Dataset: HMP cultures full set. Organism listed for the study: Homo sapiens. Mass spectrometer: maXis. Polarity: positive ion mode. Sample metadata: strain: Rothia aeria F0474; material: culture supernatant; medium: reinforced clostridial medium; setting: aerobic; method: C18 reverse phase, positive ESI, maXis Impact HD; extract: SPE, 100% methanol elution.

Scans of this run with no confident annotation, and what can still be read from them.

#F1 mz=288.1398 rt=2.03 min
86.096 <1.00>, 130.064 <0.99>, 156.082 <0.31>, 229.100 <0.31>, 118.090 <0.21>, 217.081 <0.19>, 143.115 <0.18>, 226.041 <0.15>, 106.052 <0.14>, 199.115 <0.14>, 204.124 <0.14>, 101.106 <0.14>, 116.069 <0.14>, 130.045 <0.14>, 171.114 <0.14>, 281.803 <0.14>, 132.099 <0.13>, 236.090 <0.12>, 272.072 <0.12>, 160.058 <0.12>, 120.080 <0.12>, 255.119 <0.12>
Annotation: Fragments with one fitting formula: 101.106 C5H13N2+, 86.096 C5H12N+. Commonly read as 86.096 (leucine or isoleucine immonium), though other structures fit.

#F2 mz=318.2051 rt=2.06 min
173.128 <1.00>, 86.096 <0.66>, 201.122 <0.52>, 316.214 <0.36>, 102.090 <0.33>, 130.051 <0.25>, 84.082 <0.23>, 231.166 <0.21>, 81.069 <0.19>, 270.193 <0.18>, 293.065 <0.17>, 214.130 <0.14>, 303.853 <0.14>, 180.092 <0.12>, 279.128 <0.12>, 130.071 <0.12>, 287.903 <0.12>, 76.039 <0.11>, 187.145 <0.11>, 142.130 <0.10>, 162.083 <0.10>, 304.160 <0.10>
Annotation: Fragments with one fitting formula: 86.096 C5H12N+, 81.069 C6H9+, 76.039 C2H6NO2+. Commonly read as 86.096 (leucine or isoleucine immonium), though other structures fit.

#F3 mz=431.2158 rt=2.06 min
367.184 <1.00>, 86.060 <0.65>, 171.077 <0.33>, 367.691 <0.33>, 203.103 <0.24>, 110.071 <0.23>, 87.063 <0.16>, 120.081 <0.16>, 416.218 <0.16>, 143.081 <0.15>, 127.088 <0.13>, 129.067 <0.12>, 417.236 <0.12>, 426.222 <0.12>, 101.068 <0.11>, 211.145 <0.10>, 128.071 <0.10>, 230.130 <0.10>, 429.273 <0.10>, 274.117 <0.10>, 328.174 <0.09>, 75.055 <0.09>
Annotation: Fragments with one fitting formula: 128.071 C6H10NO2+, 86.060 C4H8NO+, 75.055 C2H7N2O+.

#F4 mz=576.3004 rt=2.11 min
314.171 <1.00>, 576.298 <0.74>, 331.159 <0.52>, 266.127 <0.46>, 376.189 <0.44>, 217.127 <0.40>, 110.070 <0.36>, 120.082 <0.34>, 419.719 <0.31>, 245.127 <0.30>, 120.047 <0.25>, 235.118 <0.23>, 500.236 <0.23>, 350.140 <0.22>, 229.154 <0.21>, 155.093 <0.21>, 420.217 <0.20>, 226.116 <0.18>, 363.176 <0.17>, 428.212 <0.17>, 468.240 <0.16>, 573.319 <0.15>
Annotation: Ion formula probably C28H42N5O8+. A better scan would help confirm this. (p = 0.70).
Peaks:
  576.298 = C28H42N5O8+ (precursor)
  500.236 = C26H34N3O7+
  468.240 = C21H34N5O7+
  428.212 = C18H30N5O7+
  420.217 = C26H30NO4+
  376.189 = C21H28O6+•
  363.176 = C15H27N2O8+
  350.140 = C12H22N4O8+•
  331.159 = C13H23N4O6+
  314.171 = C14H24N3O5+
  266.127 = C16H16N3O+
  245.127 = C14H17N2O2+
  229.154 = C11H21N2O3+
  217.127 = C8H17N4O3+
  155.093 = C6H11N4O+
  110.070 = C5H8N3+

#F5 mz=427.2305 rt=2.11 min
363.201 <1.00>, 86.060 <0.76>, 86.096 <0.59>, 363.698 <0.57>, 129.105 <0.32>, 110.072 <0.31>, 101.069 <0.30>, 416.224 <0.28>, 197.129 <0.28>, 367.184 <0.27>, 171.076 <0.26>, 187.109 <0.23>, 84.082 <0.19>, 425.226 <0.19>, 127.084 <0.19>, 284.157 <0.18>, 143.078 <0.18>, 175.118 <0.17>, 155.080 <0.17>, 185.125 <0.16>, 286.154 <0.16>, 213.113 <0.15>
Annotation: Fragments with one fitting formula: 86.096 C5H12N+, 86.060 C4H8NO+. Commonly read as 86.096 (leucine or isoleucine immonium), though other structures fit.

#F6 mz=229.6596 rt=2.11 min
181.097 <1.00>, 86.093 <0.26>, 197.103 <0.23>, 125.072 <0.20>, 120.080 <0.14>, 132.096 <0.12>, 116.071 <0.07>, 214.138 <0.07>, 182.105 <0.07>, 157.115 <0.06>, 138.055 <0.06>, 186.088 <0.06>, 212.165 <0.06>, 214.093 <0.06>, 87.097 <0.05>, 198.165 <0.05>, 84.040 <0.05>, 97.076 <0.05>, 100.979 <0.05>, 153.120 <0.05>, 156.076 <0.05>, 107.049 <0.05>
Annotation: No annotation.

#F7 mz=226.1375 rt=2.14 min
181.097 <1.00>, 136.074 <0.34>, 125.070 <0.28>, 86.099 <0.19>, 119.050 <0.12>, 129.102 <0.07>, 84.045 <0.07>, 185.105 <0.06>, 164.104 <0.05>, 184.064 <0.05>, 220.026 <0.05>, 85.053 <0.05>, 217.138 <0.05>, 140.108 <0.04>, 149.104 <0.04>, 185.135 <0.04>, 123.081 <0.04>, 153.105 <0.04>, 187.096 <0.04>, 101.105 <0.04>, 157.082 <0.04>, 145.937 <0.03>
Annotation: Not annotated.

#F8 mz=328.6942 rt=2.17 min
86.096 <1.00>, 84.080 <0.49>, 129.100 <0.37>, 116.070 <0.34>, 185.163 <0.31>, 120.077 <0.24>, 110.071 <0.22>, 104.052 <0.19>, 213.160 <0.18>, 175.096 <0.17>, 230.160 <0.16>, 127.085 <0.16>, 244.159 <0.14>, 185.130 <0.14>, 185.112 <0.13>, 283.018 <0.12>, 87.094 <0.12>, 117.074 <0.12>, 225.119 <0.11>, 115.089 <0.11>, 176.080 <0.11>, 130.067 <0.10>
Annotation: Fragments with one fitting formula: 116.070 C5H10NO2+, 86.096 C5H12N+, 84.080 C5H10N+. Commonly read as 86.096 (leucine or isoleucine immonium), 84.080 (lysine or pipecolate immonium), though other structures fit.
